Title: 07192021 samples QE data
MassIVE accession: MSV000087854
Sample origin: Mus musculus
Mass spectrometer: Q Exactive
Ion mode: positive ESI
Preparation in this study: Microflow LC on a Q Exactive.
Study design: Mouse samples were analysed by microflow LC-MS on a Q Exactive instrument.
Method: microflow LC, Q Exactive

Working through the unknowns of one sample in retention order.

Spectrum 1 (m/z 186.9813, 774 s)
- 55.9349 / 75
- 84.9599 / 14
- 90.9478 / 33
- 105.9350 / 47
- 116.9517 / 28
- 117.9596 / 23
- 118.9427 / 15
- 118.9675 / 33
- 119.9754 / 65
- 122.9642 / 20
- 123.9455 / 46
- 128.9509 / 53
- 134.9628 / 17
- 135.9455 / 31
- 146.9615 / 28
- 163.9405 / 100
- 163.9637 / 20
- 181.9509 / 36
Likely inorganic or metal-containing ion. (p = 0.80)

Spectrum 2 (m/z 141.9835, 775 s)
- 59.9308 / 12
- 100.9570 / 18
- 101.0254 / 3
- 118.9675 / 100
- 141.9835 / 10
Likely inorganic or metal-containing ion. This scan alone may not settle the call. (p = 0.78)

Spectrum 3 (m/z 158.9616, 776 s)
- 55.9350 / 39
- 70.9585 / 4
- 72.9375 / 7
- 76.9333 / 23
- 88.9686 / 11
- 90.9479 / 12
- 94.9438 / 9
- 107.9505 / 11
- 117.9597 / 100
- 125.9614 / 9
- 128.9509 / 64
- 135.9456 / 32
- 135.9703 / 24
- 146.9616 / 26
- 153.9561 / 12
Likely inorganic or metal-containing ion. (p = 0.80)
